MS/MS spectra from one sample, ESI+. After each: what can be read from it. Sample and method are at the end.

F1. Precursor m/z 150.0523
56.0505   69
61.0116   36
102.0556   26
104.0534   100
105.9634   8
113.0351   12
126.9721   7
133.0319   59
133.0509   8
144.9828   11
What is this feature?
Best ion formula, uncertain: C6H9NNaO2+. Another ion of the same compound would help confirm this. Much of the strong signal is not assigned to this ion. RT = 2.4 min

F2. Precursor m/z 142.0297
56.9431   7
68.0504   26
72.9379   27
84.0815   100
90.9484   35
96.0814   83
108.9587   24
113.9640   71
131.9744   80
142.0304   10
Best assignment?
No confident match or formula. RT = 2.4 min

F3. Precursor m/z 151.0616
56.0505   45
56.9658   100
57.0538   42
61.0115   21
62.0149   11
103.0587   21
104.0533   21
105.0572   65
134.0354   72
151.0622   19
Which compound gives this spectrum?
Best ion formula, uncertain: C6H7N4O+. This scan alone may not settle the call. RT = 2.4 min

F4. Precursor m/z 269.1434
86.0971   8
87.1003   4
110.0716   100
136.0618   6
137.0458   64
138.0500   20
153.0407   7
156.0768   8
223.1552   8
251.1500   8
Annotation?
Best ion formula, uncertain: C11H18N5O3+. What was isolated is the M+1 isotope of that ion. RT = 2.5 min

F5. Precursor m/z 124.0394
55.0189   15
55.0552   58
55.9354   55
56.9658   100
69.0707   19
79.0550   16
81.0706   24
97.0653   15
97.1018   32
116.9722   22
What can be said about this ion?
Ion formula C6H6NO2+; adduct and structure open. This scan alone may not settle the call. Much of the strong signal is not assigned to this ion. RT = 2.5 min

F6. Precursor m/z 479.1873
126.0552   31 (C6H8NO2+)
138.0550   100 (C7H8NO2+)
144.0659   26 (C6H10NO3+)
168.0654   30 (C8H10NO3+)
170.8331   8
186.0759   23 (C8H12NO4+)
204.0868   56 (C8H14NO5+)
298.2101   7
375.2970   8
434.4701   7
Which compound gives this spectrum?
[M+H-H2O]+ of C19H32N2O13; probably (NAG)(NAM)-None, CC(=O)NC1C(OC2C(CO)OC(O)C(NC(C)=O)C2OC(C)C(=O)O)OC(CO)C(O)C1O or a near isomer. Likely class: Organooxygen compounds. RT = 2.6 min.
Structure candidates, most likely first: (NAG)(NAM)-None, CC(=O)NC1C(OC2C(CO)OC(O)C(NC(C)=O)C2OC(C)C(=O)O)OC(CO)C(O)C1O as [M+H-H2O]+: 0.47; (NAG)(anNAM)-None, CC(=O)NC1C(OC2C3COC(O3)C(NC(C)=O)C2OC(C)C(=O)O)OC(CO)C(O)C1O as [M+H]+: 0.07; beta-MurNAc-(1->4)-GlcpNAc, CC(=O)NC1C(O)OC(CO)C(OC2OC(CO)C(O)C(OC(C)C(=O)O)C2NC(C)=O)C1O as [M+H-H2O]+: 0.07; CC(=O)NC1C(OC(=O)C(C)OC2C(O)C(CO)OC(O)C2NC(C)=O)OC(CO)C(O)C1O as [M+H-H2O]+: 0.03; none of these: 0.36

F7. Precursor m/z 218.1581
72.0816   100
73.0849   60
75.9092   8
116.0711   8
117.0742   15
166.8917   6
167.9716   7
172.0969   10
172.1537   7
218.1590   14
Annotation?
Not annotated. RT = 2.7 min

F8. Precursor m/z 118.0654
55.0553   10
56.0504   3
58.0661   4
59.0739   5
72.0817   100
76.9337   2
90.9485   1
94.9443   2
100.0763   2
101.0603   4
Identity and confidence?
Best ion formula, uncertain: C8H8N+. Much of the strong signal is not assigned to this ion. RT = 2.9 min

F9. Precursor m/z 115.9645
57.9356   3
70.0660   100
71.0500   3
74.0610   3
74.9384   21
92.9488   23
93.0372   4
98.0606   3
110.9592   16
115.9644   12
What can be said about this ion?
Reads as inorganic or metal-containing ion. This scan alone may not settle the call. RT = 3.1 min

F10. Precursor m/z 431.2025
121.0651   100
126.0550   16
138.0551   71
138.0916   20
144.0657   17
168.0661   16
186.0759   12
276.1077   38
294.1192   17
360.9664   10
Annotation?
Low-mass fragments fit 168.0661 C8H10NO3+, 144.0657 C6H10NO3+, 138.0916 C8H12NO+, 138.0551 C7H8NO2+, 126.0550 C6H8NO2+, 121.0651 C8H9O+. RT = 3.1 min

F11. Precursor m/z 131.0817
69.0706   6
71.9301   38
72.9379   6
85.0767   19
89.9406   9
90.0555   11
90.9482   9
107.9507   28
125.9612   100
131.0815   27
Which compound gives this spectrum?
C5H11N2O2+; most likely C5H10N2O2 as [M+H]+. No structure assigned. Much of the strong signal is not assigned to this ion. RT = 3.9 min

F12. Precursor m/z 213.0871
70.0660   9 (C4H8N+)
88.0764   9 (C4H10NO+)
125.0711   65 (C6H9N2O+ loss of C3H4O3)
153.0659   17 (C7H9N2O2+ loss of C2H4O2)
195.0765   100 (C9H11N2O3+ loss of H2O)
213.0873   9 (precursor)
What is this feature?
[M+H]+ of C9H12N2O4; a weak lead is O=C(O)CC1NC(=O)C2CCCN2C1=O or something close to it. Likely class: Carboxylic acids and derivatives. RT = 3.9 min.
Structure candidates for C9H12N2O4 [M+H]+, most likely first: O=C(O)CC1NC(=O)C2CCCN2C1=O: 0.57; none of these: 0.43

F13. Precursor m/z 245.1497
71.9432   6
86.0607   12 (C4H8NO+)
86.0971   67 (C5H12N+)
119.8326   6
132.0658   100 (C5H10NO3+)
170.9094   7
237.1747   7
240.1857   7
245.1499   20 (precursor)
Annotation?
[M+H]+ of C11H20N2O4; a weak lead is CC(C)CC(N)C(=O)N1CC(O)CC1C(=O)O or something close to it. Likely class: Carboxylic acids and derivatives. RT = 4.0 min.
Structure candidates for C11H20N2O4 [M+H]+, most likely first: CC(C)CC(N)C(=O)N1CC(O)CC1C(=O)O: 0.69; isoleucyl-hydroxyproline, CCC(C)C(N)C(=O)N1CC(O)CC1C(=O)O: 0.13; none of these: 0.18

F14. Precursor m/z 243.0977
83.0612   9 (C4H7N2+)
84.0452   25 (C4H6NO+)
86.0973   36 (C5H12N+)
92.0115   8
99.0443   9 (C5H7O2+)
117.0548   13 (C5H9O3+ (*C1CC(O)C(CO)O1))
127.0504   100 (C5H7N2O2+ (*n1cc(C)c(=O)[nH]c1=O))
132.1018   12
178.0994   8
197.1289   25
Best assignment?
[M+H]+ of C10H14N2O5, probably Thymidine, Cc1cn(C2CC(O)C(CO)O2)c(=O)[nH]c1=O. Likely class: Pyrimidine nucleosides. RT = 4.3 min.
Structure candidates for C10H14N2O5 [M+H]+, most likely first: Thymidine, Cc1cn(C2CC(O)C(CO)O2)c(=O)[nH]c1=O: 0.74; CC=C1C(=O)NC(=O)N1C1CC(O)C(CO)O1: 0.04; none of these: 0.22

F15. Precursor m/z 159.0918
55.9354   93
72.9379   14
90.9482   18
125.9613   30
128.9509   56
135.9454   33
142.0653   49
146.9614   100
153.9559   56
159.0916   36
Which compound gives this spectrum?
Reads as inorganic or metal-containing ion. RT = 4.5 min

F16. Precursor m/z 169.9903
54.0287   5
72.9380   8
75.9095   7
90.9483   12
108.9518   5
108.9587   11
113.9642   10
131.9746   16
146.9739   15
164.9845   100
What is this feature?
Reads as inorganic or metal-containing ion. RT = 4.5 min

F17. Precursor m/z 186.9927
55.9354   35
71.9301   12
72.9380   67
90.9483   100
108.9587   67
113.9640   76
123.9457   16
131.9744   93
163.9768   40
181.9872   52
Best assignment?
Reads as inorganic or metal-containing ion. RT = 4.6 min

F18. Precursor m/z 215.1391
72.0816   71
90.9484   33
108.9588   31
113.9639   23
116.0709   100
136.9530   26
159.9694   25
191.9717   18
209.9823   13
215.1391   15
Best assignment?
C10H19N2O3+; most likely C10H18N2O3 as [M+H]+. No structure assigned. Much of the strong signal is not assigned to this ion. RT = 4.6 min

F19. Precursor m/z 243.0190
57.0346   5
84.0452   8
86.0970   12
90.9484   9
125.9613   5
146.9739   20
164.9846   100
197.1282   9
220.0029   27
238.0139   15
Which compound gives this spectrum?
Probably not a sample metabolite as such: iron adduct ion, FeC8H13NO4+. RT = 4.6 min

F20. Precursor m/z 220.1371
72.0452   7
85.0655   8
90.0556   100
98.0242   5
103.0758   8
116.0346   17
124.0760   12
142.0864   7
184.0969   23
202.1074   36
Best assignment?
[M+H]+ of C9H18N2O4; a weak lead is Serylleucine, CC(C)CC(NC(=O)C(N)CO)C(=O)O or something close to it. Likely class: Carboxylic acids and derivatives. What was isolated is the M+1 isotope of that ion. RT = 4.7 min

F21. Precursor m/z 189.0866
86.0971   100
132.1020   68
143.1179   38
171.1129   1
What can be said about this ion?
C7H13N2O4+; most likely C7H12N2O4 as [M+H]+. No structure assigned. Much of the strong signal is not assigned to this ion. RT = 5.0 min

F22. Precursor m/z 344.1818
70.0660   29 (C4H8N+)
72.0817   8 (C4H10N+)
86.0971   41 (C5H12N+)
116.0709   100 (C5H10NO2+)
170.8389   3
183.1134   11 (C9H15N2O2+)
196.0605   9 (C9H10NO4+)
201.1232   19 (C9H17N2O3+)
229.1186   11 (C10H17N2O4+)
231.0969   18
Best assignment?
[M+H]+ of C15H25N3O6; a weak lead is Leu-Asp-Pro, CC(C)CC(N)C(=O)NC(CC(=O)O)C(=O)N1CCCC1C(=O)O or something close to it. Likely class: Polypeptides. RT = 5.3 min.
Structure candidates for C15H25N3O6 [M+H]+, most likely first: Ile-Asp-Pro, CCC(C)C(N)C(=O)NC(CC(=O)O)C(=O)N1CCCC1C(=O)O: 0.18; Leu-Asp-Pro, CC(C)CC(N)C(=O)NC(CC(=O)O)C(=O)N1CCCC1C(=O)O: 0.17; none of these: 0.65

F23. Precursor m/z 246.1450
86.0972   100 (C5H12N+)
87.0559   24 (C3H7N2O+)
108.0450   6 (C6H6NO+)
115.0508   22 (C4H7N2O2+)
126.0555   7 (C6H8NO2+)
132.1020   68 (C6H14NO2+)
143.1181   18 (C7H15N2O+)
189.1234   31 (C8H17N2O3+ loss of C2H3NO)
198.8321   7
238.9453   6
Annotation?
[M+H]+ of C10H19N3O4; a weak lead is Gly-Gly-Leu, CC(C)CC(NC(=O)CNC(=O)CN)C(=O)O or something close to it. Likely class: Carboxylic acids and derivatives. RT = 5.3 min.
Structure candidates for C10H19N3O4 [M+H]+, most likely first: Gly-Gly-Leu, CC(C)CC(NC(=O)CNC(=O)CN)C(=O)O: 0.61; Gly-Gly-Ile, CCC(C)C(NC(=O)CNC(=O)CN)C(=O)O: 0.04; none of these: 0.35

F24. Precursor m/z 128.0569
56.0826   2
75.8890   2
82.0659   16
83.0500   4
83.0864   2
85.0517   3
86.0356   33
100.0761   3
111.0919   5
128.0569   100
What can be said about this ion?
[M+H]+ of C3H5N5O, probably Ammeline, Nc1nc(N)nc(O)n1. RT = 5.6 min.
Structure candidates for C3H5N5O [M+H]+, most likely first: Ammeline, Nc1nc(N)nc(O)n1: 0.76; none of these: 0.24

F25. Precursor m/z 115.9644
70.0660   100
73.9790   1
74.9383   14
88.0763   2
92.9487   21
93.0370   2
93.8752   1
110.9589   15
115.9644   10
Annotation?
Reads as inorganic or metal-containing ion. This scan alone may not settle the call. RT = 5.7 min

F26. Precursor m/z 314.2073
70.0660   27 (C4H8N+)
72.0817   100 (C4H10N+)
116.0709   77 (C5H10NO2+)
116.9873   7
128.8578   6
146.0781   6
170.8344   10
171.1490   47 (C9H19N2O+)
199.1446   24 (C10H19N2O2+)
219.2066   7
What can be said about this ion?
[M+H]+ of C15H27N3O4; a weak lead is Val-Val-Pro, CC(C)C(N)C(=O)NC(C(=O)N1CCCC1C(=O)O)C(C)C or something close to it. Likely class: Carboxylic acids and derivatives. RT = 5.9 min.
Structure candidates for C15H27N3O4 [M+H]+, most likely first: Val-Val-Pro, CC(C)C(N)C(=O)NC(C(=O)N1CCCC1C(=O)O)C(C)C: 0.60; none of these: 0.40

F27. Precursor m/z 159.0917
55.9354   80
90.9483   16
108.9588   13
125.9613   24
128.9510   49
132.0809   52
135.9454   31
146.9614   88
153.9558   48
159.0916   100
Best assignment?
Reads as inorganic or metal-containing ion. RT = 6.0 min

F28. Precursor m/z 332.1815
72.0816   72 (C4H10N+)
86.0969   44 (C5H12N+)
102.0555   11 (C4H8NO2+)
127.0871   10 (C6H11N2O+)
132.1019   32 (C6H14NO2+)
142.0860   28 (C7H12NO2+)
155.0816   20 (C7H11N2O2+)
173.0924   18 (C7H13N2O3+)
187.1078   100 (C8H15N2O3+)
215.1020   22
Annotation?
[M+H]+ of C14H25N3O6; a weak lead is Asp-Val-Val, CC(C)C(NC(=O)C(NC(=O)C(N)CC(=O)O)C(C)C)C(=O)O or something close to it. Likely class: Polypeptides. RT = 6.1 min.
Structure candidates for C14H25N3O6 [M+H]+, most likely first: Asp-Val-Val, CC(C)C(NC(=O)C(NC(=O)C(N)CC(=O)O)C(C)C)C(=O)O: 0.61; none of these: 0.39

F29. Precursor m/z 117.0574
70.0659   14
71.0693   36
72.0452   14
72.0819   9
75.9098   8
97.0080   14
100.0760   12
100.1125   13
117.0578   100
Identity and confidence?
Not annotated. RT = 6.1 min

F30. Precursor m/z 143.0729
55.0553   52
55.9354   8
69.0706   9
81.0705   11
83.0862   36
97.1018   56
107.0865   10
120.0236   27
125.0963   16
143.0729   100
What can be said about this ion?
Low-mass fragments fit 83.0862 C6H11+, 81.0705 C6H9+, 69.0706 C5H9+. RT = 6.1 min

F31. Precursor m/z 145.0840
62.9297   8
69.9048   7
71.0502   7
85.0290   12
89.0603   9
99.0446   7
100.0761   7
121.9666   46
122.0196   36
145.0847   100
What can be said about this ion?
Low-mass fragments fit 100.0761 C5H10NO+, 99.0446 C5H7O2+, 89.0603 C4H9O2+, 85.0290 C4H5O2+. Commonly read as 89.0603 (polyethylene glycol unit), though other structures fit. RT = 6.1 min

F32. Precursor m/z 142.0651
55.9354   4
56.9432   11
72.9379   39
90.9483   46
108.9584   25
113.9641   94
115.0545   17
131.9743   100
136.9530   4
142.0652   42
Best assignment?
Reads as inorganic or metal-containing ion. RT = 6.1 min

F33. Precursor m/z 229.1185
70.0660   14 (C4H8N+)
72.0816   1
84.0451   1
86.0971   58 (C5H12N+)
116.0709   100 (C5H10NO2+)
183.1128   2
Which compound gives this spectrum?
C10H17N2O4+; most likely C10H16N2O4 as [M+H]+. No structure assigned. RT = 6.2 min.
Structure candidates for C10H16N2O4 [M+H]+, most likely first: Pyroglutamylvaline, CC(C)C(NC(=O)C1CCC(=O)N1)C(=O)O: 0.24; Hydroxyprolyl-Proline, O=C(O)C1CCCN1C(=O)C1CC(O)CN1: 0.03; CC(C)C(N)C(=O)N1C(=O)CCC1C(=O)O: 0.03; none of these: 0.70

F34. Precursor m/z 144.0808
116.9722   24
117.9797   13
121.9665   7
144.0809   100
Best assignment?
Best ion formula, uncertain: C10H10N+. Possibly formed in the source. RT = 6.2 min

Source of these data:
Acquired on: Q Exactive
Sample: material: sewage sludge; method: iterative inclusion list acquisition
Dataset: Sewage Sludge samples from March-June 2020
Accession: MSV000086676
